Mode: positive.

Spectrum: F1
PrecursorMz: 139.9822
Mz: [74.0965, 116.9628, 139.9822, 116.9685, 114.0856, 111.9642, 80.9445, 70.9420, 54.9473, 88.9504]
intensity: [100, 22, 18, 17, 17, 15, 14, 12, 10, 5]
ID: Likely inorganic or metal-containing ion. Elutes at 1647 s.

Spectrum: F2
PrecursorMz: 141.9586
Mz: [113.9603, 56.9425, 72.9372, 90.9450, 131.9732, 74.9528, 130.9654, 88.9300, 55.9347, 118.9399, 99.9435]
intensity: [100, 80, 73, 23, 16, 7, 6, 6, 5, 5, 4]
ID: Likely inorganic or metal-containing ion. Elutes at 1645 s.

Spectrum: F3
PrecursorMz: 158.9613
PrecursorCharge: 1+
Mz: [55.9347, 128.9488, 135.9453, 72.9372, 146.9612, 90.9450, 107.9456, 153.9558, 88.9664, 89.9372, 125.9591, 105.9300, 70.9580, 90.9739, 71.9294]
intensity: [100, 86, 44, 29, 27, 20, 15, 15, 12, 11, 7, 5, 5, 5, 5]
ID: Likely inorganic or metal-containing ion. Elutes at 1645 s.

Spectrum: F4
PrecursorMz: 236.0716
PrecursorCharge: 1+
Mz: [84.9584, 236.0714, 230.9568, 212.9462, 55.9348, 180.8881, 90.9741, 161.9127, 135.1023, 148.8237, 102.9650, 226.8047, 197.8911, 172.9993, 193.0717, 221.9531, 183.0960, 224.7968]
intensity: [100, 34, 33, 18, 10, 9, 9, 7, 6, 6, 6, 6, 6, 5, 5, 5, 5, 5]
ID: Likely inorganic or metal-containing ion. Elutes at 1648 s.

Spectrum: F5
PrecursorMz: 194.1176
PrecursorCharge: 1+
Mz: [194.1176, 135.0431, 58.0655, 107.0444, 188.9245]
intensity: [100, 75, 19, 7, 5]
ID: Tentatively (4-carboxyphenyl)methyl-trimethylazanium, C[N+](C)(C)Cc1ccc(C(=O)O)cc1 (C11H16NO2, [M]+). Elutes at 1646 s.
Possible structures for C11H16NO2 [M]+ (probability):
  (4-carboxyphenyl)methyl-trimethylazanium, C[N+](C)(C)Cc1ccc(C(=O)O)cc1 (0.58)
  (3-carboxyphenyl)methyl-trimethylazanium, C[N+](C)(C)Cc1cccc(C(=O)O)c1 (0.06)
  none of these (0.36)
Peaks:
  58.0655: C3H8N+ (loss of C8H8O2)
  135.0431: C8H7O2+ (loss of C3H9N)
  194.1176: C11H16NO2+ (precursor)

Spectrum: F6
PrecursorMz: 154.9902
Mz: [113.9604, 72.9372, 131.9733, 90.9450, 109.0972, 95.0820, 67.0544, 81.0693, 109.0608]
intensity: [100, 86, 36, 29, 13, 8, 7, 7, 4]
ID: Likely inorganic or metal-containing ion. Elutes at 1647 s.

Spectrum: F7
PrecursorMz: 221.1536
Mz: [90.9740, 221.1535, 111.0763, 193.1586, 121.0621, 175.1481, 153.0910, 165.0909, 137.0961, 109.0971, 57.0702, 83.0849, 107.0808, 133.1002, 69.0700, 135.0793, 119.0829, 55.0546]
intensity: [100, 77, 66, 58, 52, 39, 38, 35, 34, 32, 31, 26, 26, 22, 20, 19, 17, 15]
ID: Ion formula probably C14H21O2+. This spectrum alone may not be enough to confirm it. Elutes at 1646 s.

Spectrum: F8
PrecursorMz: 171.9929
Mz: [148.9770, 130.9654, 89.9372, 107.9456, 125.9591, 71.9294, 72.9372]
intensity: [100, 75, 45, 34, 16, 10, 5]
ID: Likely inorganic or metal-containing ion. Elutes at 1648 s.

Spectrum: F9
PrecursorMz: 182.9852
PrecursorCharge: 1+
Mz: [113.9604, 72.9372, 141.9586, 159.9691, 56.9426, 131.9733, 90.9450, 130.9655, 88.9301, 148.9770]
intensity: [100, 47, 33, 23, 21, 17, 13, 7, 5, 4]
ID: Likely inorganic or metal-containing ion. Elutes at 1651 s.

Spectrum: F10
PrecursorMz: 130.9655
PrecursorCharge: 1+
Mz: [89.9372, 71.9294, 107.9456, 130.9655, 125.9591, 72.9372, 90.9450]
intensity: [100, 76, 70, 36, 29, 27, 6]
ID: Likely inorganic or metal-containing ion. Elutes at 1645 s.

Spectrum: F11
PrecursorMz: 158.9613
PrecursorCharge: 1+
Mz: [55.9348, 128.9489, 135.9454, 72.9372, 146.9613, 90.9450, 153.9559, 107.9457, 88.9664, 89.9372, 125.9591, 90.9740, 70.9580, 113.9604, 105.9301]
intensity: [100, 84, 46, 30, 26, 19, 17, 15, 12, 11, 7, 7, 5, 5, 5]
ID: Likely inorganic or metal-containing ion. Elutes at 1650 s.

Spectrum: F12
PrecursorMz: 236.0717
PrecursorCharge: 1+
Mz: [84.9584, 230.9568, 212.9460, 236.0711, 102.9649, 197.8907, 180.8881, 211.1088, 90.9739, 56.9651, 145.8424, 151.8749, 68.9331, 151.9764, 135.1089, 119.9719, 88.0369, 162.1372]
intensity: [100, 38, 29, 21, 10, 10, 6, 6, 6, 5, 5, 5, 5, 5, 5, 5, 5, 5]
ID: Likely inorganic or metal-containing ion. Elutes at 1643 s.

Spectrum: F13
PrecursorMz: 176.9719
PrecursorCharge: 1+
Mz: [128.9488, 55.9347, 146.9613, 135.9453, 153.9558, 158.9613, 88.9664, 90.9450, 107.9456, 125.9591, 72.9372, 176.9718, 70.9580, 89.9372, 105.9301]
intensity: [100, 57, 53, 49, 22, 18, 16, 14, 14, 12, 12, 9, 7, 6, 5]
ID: Likely inorganic or metal-containing ion. Elutes at 1649 s.

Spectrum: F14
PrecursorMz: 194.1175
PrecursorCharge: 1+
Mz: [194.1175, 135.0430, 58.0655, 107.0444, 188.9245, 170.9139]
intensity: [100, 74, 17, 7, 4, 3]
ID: Tentatively (4-carboxyphenyl)methyl-trimethylazanium, C[N+](C)(C)Cc1ccc(C(=O)O)cc1 (C11H16NO2, [M]+). Elutes at 1650 s.
Possible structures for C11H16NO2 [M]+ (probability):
  (4-carboxyphenyl)methyl-trimethylazanium, C[N+](C)(C)Cc1ccc(C(=O)O)cc1 (0.58)
  (3-carboxyphenyl)methyl-trimethylazanium, C[N+](C)(C)Cc1cccc(C(=O)O)c1 (0.06)
  none of these (0.36)
Peaks:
  58.0655: C3H8N+ (loss of C8H8O2)
  135.0430: C8H7O2+ (loss of C3H9N)
  194.1175: C11H16NO2+ (precursor)

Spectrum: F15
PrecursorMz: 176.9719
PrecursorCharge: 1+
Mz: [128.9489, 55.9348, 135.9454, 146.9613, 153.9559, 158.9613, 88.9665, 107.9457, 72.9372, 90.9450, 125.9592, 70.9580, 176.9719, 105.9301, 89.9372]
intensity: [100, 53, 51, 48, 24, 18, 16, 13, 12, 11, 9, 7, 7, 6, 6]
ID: Likely inorganic or metal-containing ion. Elutes at 1644 s.

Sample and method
Organism or sample type: Caenorhabditis elegans
Instrument: Q Exactive HF
Material: worm body (endo-metabolome)
Method: positive ion mode
Genotype: cest-33 mutant
Dataset: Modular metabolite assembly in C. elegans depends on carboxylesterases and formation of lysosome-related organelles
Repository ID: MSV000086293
